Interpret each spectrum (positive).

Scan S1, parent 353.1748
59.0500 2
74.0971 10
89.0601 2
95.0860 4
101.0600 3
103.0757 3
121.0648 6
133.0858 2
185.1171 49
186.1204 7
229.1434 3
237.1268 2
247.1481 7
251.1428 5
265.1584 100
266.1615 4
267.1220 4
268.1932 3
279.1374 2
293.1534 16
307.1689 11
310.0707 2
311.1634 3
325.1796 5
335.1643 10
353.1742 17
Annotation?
Neutral losses: C2H4O2 to 293.1534. Main product ions: 335.1643 C22H23O3+, 293.1534 C20H21O2+, 251.1428 C18H19O+, 247.1481 C19H19+, 185.1171 C10H17O3+, 121.0648 C8H9O+. Best ion formula, uncertain: C22H25O4+. tR 1774 s.

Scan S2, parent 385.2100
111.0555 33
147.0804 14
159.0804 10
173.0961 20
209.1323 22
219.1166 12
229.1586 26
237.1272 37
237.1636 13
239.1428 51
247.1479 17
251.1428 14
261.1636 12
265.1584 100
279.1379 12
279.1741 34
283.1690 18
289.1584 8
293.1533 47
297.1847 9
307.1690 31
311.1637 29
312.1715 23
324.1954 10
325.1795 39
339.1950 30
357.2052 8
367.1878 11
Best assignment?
Likely calcium adduct ion: CaC14H34N4O4Na+. tR 1778 s.

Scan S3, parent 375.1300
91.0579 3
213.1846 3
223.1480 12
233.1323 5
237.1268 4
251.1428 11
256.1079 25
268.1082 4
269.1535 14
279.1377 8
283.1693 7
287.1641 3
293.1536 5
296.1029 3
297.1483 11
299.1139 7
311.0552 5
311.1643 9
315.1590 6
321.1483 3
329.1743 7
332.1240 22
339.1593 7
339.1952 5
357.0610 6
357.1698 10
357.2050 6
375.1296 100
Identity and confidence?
Neutral losses: HNCO to 332.1240. No formula scored well. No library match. tR 1779 s.

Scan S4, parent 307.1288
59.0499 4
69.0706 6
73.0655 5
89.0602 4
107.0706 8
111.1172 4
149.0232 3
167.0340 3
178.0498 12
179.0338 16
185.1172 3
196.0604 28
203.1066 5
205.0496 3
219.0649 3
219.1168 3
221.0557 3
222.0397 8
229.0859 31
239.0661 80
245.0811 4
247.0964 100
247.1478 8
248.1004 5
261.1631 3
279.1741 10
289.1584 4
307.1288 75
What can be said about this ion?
Neutral losses: C5H8 to 239.0661. Formula candidates: C15H19N2O5+ (83% of fragment height). Top candidate: [M+H]+ of C15H18N2O5. Assuming C15H19N2O5+: fragments: 247.0964 C14H15O4+, 239.0661 C10H11N2O5+, 229.0859 C14H13O3+, 196.0604 C9H10NO4+, 179.0338 C9H7O4+, 178.0498 C9H8NO3+. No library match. tR 1779 s.

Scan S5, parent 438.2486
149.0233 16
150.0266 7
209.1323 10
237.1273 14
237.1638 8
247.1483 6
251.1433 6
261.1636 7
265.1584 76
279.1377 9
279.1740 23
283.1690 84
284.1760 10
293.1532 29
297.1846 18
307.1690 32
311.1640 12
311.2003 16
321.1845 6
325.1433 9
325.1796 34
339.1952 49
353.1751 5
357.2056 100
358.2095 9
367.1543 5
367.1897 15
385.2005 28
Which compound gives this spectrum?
C23H36NO7+; most likely C23H32O7 as [M+NH4]+. No structure assigned. tR 1780 s.

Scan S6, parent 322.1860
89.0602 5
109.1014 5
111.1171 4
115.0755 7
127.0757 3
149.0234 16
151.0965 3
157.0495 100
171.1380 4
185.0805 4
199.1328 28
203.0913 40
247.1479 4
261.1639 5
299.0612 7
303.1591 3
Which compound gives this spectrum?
Fragment formulas: 203.0913 C9H15O5+, 199.1328 C11H19O3+, 157.0495 C7H9O4+, 149.0234 C8H5O3+. C14H28NO7+; most likely C14H24O7 as [M+NH4]+. No structure assigned. tR 1781 s.

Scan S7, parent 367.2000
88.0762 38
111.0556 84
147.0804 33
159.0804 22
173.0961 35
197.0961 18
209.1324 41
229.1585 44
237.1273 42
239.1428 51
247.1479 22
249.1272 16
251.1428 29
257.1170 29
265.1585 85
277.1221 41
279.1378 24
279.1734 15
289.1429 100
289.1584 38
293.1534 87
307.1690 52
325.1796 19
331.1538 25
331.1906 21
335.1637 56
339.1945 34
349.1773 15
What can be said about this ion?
Fragments: 307.1690 C21H23O2+, 293.1534 C20H21O2+, 265.1585 C19H21O+, 239.1428 C17H19O+, 229.1585 C16H21O+, 111.0556 C5H7N2O+. Best ion formula, uncertain: C22H27N2O3+. tR 1782 s.

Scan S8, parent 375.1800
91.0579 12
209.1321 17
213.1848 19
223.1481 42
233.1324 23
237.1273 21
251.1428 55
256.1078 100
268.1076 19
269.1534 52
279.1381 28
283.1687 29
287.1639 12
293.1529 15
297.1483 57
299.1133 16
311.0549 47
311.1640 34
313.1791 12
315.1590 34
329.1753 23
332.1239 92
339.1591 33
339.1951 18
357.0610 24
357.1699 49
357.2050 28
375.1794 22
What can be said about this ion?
Neutral losses: H2O to 357.1699, 2 H2O to 339.1591, C2H4O2 to 315.1590, CH2O2 + H2O to 311.1640. Assigned ions: 297.1483 C19H21O3+, 269.1534 C18H21O2+, 251.1428 C18H19O+. C21H27O6+; most likely C21H26O6 as [M+H]+. No structure assigned. tR 1783 s.

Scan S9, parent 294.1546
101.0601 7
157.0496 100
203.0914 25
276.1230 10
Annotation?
Neutral losses: C3H9NO2 to 203.0914. Main product ions: 203.0914 C9H15O5+, 157.0496 C7H9O4+. [M+NH4]+ of C12H20O7; probably Triethyl citrate, CCOC(=O)CC(O)(CC(=O)OCC)C(=O)OCC or a near isomer. tR 1788 s.
Chance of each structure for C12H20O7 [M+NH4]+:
  Triethyl citrate, CCOC(=O)CC(O)(CC(=O)OCC)C(=O)OCC (0.42)
  not listed (0.58)

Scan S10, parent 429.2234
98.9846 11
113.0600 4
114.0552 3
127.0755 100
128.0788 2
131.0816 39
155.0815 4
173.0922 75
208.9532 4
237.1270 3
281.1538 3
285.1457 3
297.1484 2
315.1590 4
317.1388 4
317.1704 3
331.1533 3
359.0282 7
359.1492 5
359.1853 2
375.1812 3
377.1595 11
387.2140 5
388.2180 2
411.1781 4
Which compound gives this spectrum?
Low-mass fragments fit 173.0922 C7H13N2O3+, 131.0816 C5H11N2O2+, 127.0755 C7H11O2+. Formula candidates: C20H33N2O8+ (63% of fragment height). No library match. tR 1789 s.

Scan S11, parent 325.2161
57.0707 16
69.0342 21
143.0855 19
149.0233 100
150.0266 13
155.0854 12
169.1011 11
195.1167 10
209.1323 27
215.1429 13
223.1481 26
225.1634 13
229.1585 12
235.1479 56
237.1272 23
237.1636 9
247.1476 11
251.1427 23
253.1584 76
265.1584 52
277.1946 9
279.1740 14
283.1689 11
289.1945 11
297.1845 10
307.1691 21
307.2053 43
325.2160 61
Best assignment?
Neutral losses: H2O to 307.2053, C3H6 to 283.1689, C2H6O to 279.1740. The ion is C22H29O2+. tR 1796 s.

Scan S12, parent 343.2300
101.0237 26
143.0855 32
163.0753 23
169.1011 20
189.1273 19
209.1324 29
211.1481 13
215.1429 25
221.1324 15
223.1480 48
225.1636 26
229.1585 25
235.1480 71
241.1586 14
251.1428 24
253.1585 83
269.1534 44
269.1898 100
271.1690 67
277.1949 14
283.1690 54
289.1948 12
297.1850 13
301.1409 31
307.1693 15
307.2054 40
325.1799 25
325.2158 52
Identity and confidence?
Low-mass fragments fit 143.0855 C11H11+, 101.0237 C4H5O3+. No formula scored well. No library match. tR 1797 s.

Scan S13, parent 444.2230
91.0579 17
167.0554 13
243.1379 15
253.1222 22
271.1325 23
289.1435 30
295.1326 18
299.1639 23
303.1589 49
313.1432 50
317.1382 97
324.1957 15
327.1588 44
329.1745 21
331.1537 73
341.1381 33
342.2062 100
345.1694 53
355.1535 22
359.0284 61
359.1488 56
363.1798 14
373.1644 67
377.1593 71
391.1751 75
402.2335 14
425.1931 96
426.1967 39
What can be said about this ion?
C21H34NO9+; most likely C21H30O9 as [M+NH4]+. No structure assigned. tR 1806 s.

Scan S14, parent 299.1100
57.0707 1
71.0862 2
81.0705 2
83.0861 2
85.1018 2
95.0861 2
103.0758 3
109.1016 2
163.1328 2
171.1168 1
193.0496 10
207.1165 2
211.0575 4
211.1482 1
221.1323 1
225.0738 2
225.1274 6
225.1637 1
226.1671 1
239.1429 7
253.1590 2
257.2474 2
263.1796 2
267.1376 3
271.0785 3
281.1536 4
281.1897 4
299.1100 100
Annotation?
Likely calcium adduct ion: CaC12H23N2O2S+. tR 1806 s.

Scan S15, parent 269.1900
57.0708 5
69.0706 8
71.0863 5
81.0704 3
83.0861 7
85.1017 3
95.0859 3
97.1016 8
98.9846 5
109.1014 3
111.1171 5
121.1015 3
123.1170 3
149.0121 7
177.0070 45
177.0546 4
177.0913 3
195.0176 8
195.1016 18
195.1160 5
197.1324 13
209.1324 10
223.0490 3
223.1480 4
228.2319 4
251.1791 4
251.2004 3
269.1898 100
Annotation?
Best ion formula, uncertain: C19H25O+. The call may need more than this one scan. tR 1806 s.

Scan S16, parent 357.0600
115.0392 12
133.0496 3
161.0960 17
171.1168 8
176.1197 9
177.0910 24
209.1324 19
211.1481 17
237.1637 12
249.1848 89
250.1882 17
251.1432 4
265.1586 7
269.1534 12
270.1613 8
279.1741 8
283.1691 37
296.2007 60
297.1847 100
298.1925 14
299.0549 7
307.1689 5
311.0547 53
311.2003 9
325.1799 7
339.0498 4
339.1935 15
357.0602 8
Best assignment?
Neutral losses: CH2O2 to 311.0547. The ion is C18H13O8+. This scan alone may not settle the call. Some main peaks are unassigned, so the spectrum may be mixed. tR 1809 s.

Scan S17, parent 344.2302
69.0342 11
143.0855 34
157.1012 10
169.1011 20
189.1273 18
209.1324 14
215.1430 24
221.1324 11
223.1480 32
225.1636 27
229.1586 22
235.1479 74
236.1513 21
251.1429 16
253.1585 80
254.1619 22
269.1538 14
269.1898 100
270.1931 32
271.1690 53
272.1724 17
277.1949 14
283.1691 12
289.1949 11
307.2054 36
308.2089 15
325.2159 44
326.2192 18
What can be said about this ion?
Low-mass fragments fit 143.0855 C11H11+, 69.0342 C4H5O+. No formula scored well. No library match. tR 1811 s.

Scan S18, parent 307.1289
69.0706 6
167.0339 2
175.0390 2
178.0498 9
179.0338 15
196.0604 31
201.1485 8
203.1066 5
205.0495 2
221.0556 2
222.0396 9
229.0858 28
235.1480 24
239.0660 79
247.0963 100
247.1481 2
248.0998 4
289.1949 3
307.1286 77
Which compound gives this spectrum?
Neutral losses: C5H8 to 239.0660. Low-mass fragments fit 69.0706 C5H9+. Formula candidates: C15H19N2O5+ (78% of fragment height). Top candidate: [M+H]+ of C15H18N2O5. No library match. tR 1813 s.

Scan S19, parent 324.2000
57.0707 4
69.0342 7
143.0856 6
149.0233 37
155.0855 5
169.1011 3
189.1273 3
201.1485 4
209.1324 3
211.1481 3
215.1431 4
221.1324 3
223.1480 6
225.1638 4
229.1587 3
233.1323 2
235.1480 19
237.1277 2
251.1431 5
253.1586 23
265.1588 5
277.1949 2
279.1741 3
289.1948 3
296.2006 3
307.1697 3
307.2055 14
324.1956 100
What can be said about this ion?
Low-mass fragments fit 69.0342 C4H5O+. No formula scored well. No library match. tR 1813 s.

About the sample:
Source: Aspergillus nidulans
Instrument: Q Exactive
Preparation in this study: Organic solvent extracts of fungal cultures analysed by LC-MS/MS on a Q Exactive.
Genotype: wild type
Extract: organic solvent extract
Strain: FGSC A4
Project: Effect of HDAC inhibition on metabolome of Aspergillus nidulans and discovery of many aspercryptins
